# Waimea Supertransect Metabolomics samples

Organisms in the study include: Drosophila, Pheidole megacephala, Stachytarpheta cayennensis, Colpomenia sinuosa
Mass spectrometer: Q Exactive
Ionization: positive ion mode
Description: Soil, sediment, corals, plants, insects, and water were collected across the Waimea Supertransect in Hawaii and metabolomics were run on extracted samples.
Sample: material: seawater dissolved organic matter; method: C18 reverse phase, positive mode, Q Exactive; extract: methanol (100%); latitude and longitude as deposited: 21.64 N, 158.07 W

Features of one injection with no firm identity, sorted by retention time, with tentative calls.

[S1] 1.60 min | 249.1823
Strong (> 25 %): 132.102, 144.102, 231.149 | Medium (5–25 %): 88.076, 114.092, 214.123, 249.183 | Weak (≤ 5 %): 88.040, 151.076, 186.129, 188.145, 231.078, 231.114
Ion C11H25N2O4+, likely [M+H]+ of C11H24N2O4; structure open. (p = 0.88).
Ranked candidates for C11H24N2O4 [M+H]+: CC(C)C(N)C(=O)OCCN(CCO)CCO (in silico), p=0.10; not listed, p=0.90
Fragment ions: 249.183: precursor; 144.102: C7H14NO2+; 132.102: C6H14NO2+; 114.092: C6H12NO+; 88.076: C4H10NO+

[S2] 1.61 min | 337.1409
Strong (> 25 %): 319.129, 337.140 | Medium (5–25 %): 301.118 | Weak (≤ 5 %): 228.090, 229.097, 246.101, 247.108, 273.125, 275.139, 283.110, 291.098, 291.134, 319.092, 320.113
Ion C16H21N2O6+, likely [M+H]+ of C16H20N2O6; structure open.

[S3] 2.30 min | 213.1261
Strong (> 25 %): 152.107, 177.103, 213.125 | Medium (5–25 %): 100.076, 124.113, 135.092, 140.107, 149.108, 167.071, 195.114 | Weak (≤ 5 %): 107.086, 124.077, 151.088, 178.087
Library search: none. Formula: undetermined. Fragments with one fitting formula: 149.108 C9H13N2+, 124.113 C8H14N+.

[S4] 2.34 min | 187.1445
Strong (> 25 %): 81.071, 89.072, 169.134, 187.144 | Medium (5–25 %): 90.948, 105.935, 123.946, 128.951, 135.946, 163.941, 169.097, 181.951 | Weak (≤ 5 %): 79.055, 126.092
Ion C9H19N2O2+, likely [M+H]+ of C9H18N2O2; structure open. (p = 0.85).
Fragment ions: 187.144: precursor; 169.134: C9H17N2O+; 126.092: C7H12NO+; 89.072: C3H9N2O+; 81.071: C6H9+; 79.055: C6H7+

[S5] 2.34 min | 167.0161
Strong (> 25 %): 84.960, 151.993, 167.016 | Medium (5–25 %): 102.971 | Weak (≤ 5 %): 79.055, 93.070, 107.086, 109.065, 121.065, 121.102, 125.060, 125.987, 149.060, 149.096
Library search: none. Formula: undetermined.

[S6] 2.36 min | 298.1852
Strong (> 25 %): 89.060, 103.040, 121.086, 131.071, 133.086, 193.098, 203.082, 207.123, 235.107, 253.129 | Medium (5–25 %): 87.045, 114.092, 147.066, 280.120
Best ion formula, uncertain: C12H28NO7+. This scan alone may not settle the call. (p = 0.89).
Fragment ions: 253.129: C10H21O7+; 207.123: C9H19O5+; 147.066: C6H11O4+; 133.086: C6H13O3+; 131.071: C6H11O3+; 121.086: C5H13O3+; 103.040: C4H7O3+; 89.060: C4H9O2+; 87.045: C4H7O2+

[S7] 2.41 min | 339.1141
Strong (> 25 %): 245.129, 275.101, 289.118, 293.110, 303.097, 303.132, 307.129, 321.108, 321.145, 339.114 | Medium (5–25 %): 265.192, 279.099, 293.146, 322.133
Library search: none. Formula: undetermined. Mass differences fit CH2O2 to 293.110.

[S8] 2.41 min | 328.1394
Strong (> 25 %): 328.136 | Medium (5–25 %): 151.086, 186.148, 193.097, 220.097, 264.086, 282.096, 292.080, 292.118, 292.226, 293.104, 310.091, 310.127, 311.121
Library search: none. Formula: undetermined. Mass differences fit H2O + NH3 to 293.104.

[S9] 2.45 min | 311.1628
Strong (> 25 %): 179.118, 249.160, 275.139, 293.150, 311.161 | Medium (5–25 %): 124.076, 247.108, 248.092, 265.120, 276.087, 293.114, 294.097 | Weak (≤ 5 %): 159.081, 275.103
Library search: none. Formula: undetermined. Fragments with one fitting formula: 124.076 C7H10NO+.

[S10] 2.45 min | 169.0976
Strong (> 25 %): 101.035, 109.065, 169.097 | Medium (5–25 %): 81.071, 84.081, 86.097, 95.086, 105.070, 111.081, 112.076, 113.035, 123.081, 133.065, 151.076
Ion C8H13N2O2+, likely [M+H]+ of C8H12N2O2; structure open. (p = 0.78).
Fragment ions: 169.097: precursor; 113.035: C4H5N2O2+; 112.076: C6H10NO+; 111.081: C7H11O+; 109.065: C7H9O+; 101.035: C3H5N2O2+; 95.086: C7H11+; 86.097: C5H12N+; 84.081: C5H10N+; 81.071: C6H9+

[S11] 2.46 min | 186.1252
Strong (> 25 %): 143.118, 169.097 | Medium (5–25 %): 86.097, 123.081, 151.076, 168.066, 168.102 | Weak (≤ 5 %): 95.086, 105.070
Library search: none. Formula: undetermined. Fragments with one fitting formula: 86.097 C5H12N+.

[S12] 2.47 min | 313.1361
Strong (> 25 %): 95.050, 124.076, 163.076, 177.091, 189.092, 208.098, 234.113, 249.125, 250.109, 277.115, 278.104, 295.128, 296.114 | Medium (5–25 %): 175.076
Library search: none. Formula: undetermined. Mass differences fit H2O to 295.128, 2 H2O to 277.115. Fragments with one fitting formula: 124.076 C7H10NO+, 95.050 C6H7O+.

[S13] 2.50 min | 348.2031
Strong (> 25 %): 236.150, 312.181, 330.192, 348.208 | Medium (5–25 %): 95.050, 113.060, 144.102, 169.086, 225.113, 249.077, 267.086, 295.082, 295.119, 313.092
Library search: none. Ranked ion formulas (unconfirmed): C16H30NO7+ (62% of fragment height). The first would be C16H29NO7 as [M+H]+. Assuming C16H30NO7+: main product ions: 330.192 C16H28NO6+, 312.181 C16H26NO5+, 236.150 C10H22NO5+, 169.086 C9H13O3+, 144.102 C7H14NO2+, 113.060 C6H9O2+, 95.050 C6H7O+.

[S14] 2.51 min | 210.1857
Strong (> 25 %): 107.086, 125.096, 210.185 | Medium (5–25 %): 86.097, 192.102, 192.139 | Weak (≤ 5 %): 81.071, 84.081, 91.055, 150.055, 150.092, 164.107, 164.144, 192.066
Best ion formula, uncertain: C13H24NO+. (p = 0.58).
Ranked candidates: 2-piperidin-1-ylbicyclo[3.2.1]octan-8-ol, OC1C2CCC1C(N1CCCCC1)CC2 as [M+H]+, p=0.18; 2-(1-methylpyrrolidin-1-ium-1-yl)bicyclo[3.2.1]octan-8-ol, C[N+]1(C2CCC3CCC2C3O)CCCC1 as [M]+, p=0.03; not listed, p=0.79
Fragment ions: 210.185: precursor; 164.144: C11H18N+; 125.096: C8H13O+; 107.086: C8H11+; 91.055: C7H7+; 86.097: C5H12N+; 84.081: C5H10N+; 81.071: C6H9+

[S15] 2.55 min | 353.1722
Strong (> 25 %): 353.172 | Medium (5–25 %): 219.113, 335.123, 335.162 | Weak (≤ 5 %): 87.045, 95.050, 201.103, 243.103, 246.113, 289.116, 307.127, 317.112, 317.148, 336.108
Likely calcium adduct ion: CaC14H30N2O4Na+. (p = 0.59)
